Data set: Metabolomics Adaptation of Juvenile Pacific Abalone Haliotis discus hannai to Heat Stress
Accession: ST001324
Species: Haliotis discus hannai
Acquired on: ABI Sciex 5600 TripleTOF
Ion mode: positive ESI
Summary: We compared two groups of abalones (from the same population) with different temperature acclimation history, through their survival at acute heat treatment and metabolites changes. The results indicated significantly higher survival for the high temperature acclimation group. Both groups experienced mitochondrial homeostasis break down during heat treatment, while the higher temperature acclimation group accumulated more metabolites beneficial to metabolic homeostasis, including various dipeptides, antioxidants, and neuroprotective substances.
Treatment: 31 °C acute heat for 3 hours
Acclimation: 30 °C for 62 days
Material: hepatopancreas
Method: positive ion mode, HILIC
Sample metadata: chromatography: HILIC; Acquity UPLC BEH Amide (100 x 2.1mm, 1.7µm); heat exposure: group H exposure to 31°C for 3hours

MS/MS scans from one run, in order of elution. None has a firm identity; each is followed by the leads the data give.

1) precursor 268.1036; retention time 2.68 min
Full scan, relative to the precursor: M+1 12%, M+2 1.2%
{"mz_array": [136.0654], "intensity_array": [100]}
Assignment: [M+H]+ of C10H13N5O4, probably Adenosine, Nc1ncnc2c1ncn2C1OC(CO)C(O)C1O. Confidence 0.84.
Candidates for C10H13N5O4 [M+H]+, with the chance of each: Adenosine, Nc1ncnc2c1ncn2C1OC(CO)C(O)C1O 84% | something else 16%

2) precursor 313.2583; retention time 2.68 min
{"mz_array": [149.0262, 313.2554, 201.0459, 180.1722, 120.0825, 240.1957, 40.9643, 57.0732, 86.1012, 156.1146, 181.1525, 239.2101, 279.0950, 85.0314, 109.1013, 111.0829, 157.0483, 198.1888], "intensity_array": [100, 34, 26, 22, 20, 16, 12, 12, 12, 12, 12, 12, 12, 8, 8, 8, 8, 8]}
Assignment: By mass alone: 111.0829 C7H11O+.

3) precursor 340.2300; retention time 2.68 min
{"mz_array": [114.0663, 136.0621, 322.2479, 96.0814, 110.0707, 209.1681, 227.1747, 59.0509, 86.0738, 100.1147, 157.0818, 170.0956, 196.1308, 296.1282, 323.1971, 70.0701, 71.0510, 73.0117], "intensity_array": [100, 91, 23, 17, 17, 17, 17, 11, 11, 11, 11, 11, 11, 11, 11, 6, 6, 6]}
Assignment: By mass alone: 71.0510 C4H7O+, 59.0509 C3H7O+.

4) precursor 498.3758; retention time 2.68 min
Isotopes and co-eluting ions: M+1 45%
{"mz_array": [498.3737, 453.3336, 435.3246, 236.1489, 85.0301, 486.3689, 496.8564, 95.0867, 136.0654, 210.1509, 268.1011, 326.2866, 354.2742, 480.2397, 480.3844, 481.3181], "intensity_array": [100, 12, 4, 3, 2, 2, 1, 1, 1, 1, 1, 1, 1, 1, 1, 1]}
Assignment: By mass alone: 95.0867 C7H11+, 85.0301 C4H5O2+.

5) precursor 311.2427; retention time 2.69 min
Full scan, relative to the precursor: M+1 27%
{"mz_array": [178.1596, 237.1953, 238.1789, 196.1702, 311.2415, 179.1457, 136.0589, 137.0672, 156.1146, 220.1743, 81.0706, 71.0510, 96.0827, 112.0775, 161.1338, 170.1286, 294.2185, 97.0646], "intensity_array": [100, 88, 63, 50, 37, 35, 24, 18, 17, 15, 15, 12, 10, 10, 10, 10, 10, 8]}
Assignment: By mass alone: 96.0827 C6H10N+, 81.0706 C6H9+, 71.0510 C4H7O+.

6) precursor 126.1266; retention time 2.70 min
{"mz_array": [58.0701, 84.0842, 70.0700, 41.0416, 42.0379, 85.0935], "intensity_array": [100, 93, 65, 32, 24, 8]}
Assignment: Tentative composition C8H16N+. This spectrum alone may not be enough to confirm it. Much of the strong signal is not assigned to this ion.

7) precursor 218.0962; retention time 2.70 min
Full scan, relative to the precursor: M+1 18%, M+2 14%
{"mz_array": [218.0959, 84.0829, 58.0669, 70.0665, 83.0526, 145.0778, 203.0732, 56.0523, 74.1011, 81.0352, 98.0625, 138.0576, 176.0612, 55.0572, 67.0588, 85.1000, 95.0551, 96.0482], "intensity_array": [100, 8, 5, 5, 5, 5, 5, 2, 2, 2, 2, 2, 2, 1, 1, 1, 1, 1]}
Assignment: By mass alone: 84.0829 C5H10N+, 70.0665 C4H8N+, 58.0669 C3H8N+. Possible markers: 84.0829 (lysine or pipecolate immonium), 70.0665 (proline immonium). Formula candidates: C16H12N+ 0.57. Top candidate: [M+H]+ of C16H11N.

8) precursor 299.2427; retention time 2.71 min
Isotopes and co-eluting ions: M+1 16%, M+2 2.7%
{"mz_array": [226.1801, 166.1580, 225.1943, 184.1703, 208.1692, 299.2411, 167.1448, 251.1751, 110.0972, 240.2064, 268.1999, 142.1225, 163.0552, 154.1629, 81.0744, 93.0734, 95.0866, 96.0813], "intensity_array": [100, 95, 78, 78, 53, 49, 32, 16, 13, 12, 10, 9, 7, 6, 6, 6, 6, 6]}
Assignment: By mass alone: 95.0866 C7H11+.

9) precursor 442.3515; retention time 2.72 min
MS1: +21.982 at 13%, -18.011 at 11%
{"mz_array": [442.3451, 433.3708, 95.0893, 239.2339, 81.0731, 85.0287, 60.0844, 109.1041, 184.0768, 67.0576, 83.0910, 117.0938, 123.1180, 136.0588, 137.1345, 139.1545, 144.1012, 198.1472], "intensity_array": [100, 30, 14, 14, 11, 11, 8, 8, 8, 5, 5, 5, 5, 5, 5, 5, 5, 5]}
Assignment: By mass alone: 137.1345 C10H17+, 123.1180 C9H15+.

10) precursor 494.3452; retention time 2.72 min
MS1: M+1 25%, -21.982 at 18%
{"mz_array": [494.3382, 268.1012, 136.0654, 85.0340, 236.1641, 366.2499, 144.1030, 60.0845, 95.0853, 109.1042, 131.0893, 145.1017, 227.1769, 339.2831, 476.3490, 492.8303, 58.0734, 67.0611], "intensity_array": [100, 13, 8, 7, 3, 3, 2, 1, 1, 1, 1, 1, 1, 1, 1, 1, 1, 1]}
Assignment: No confident match or formula.

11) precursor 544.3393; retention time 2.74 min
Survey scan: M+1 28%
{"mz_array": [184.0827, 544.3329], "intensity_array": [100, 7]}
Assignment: Composition C26H52NNaO7P+; not identified further. This ion alone may not settle the call.

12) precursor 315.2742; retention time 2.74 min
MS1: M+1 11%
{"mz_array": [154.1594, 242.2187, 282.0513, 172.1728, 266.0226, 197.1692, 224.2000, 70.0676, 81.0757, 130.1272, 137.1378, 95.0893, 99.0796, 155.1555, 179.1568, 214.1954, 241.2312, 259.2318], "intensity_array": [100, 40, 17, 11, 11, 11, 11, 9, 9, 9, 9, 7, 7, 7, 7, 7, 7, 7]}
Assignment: By mass alone: 155.1555 C9H19N2+, 154.1594 C10H20N+.

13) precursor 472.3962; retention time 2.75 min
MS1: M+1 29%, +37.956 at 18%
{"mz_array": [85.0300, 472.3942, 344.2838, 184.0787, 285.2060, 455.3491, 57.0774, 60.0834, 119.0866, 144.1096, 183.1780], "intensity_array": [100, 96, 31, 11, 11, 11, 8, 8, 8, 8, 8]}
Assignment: Formula candidates: C27H54NO5+ 0.94. Top candidate: [M+H]+ of C27H53NO5. If C27H54NO5+: assigned ions: 344.2838 C19H38NO4+, 285.2060 C16H29O4+, 119.0866 C9H11+, 85.0300 C4H5O2+.

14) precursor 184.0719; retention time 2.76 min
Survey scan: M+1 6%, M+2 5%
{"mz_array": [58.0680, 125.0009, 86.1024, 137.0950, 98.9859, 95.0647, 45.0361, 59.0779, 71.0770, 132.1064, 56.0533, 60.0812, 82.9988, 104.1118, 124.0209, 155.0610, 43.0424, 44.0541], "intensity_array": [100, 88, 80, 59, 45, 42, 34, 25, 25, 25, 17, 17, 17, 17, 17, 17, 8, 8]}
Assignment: Tentative composition C5H15NO4P+. May be an in-source fragment. Much of the strong signal is not assigned to this ion.

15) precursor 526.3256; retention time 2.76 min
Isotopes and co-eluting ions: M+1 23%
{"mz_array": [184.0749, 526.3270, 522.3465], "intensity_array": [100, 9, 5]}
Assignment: Tentative composition C28H49NO6P+. This ion alone may not settle the call. Confidence 0.86.
Peak formulas, by exact mass: m/z 184.0749 C5H15NO4P+
